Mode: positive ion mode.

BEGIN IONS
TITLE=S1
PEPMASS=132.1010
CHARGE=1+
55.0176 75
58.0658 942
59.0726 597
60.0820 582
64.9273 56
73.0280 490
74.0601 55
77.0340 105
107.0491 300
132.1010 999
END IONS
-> Mass differences fit C3H9N to 73.0280. Likely formula C6H13NO2 ([M+H]+, ion C6H14NO2+). Confidence 0.90. Retention 10 s.
Chance of each structure for C6H13NO2 [M+H]+: Beta-alanine betaine, C[N+](C)(C)CCC(=O)[O-]: 0.56 | not listed: 0.44

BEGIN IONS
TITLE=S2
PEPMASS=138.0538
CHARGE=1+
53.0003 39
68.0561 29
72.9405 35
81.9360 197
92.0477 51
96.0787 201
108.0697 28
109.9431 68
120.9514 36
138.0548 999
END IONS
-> Mass differences fit CH2O2 to 92.0477. Best ion formula, uncertain: C7H8NO2+. Retention 16 s.

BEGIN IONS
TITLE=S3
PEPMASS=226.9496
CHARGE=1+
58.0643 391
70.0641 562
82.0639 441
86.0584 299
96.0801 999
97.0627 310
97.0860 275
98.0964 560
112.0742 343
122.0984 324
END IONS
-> Likely inorganic or metal-containing ion. A better scan would help confirm this. Confidence 0.75. Retention 21 s.

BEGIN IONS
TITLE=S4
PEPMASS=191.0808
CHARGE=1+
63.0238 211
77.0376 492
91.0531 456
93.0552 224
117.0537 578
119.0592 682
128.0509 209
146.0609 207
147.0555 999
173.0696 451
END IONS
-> Mass differences fit H2O to 173.0696, CH3NO to 146.0609. Likely formula C10H10N2O2 ([M+H]+, ion C10H11N2O2+). Confidence 0.86. Retention 23 s.
Chance of each structure for C10H10N2O2 [M+H]+: 1-[4-(1,2,4-oxadiazol-3-yl)phenyl]ethanol, CC(O)c1ccc(-c2ncon2)cc1: 0.30 | 2-[(1S)-1-hydroxyethyl]-1H-quinazolin-4-one, CC(O)c1nc(O)c2ccccc2n1: 0.05 | not listed: 0.65

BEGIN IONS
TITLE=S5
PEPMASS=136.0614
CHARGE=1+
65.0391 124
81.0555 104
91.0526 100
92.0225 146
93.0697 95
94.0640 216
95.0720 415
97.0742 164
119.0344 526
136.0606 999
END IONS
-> Mass differences fit NH3 to 119.0344. Fragments: 119.0344 C5H3N4+, 92.0225 C4H2N3+. Composition C5H6N5+; not identified further. Retention 23 s.

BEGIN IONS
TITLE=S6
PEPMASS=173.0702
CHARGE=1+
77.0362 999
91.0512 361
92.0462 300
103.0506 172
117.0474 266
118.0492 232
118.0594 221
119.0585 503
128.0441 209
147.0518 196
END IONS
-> Composition C10H9N2O+; not identified further. Another ion of the same compound would help confirm this. Some main peaks are unassigned, so the spectrum may be mixed. Retention 27 s.

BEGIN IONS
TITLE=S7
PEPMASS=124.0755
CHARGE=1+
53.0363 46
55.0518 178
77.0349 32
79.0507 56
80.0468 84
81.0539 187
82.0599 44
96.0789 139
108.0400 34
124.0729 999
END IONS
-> No confident match or formula. Retention 27 s.

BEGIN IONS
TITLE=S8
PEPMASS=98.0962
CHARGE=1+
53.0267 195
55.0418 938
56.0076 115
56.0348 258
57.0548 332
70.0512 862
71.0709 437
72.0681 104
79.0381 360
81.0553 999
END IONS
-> Likely formula C6H11N ([M+H]+, ion C6H12N+). Retention 48 s.

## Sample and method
Sample origin: Antarctic bacteria
Mass spectrometer: Agilent QTOF
Study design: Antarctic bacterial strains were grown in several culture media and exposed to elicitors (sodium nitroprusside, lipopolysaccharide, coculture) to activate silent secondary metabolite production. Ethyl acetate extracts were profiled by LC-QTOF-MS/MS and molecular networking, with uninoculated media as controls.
Medium: YES
Treatment: untreated control
Project: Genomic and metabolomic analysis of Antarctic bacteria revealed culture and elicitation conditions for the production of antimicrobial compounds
Tags: Metabolome, Antarctic, Bacteria
Accession: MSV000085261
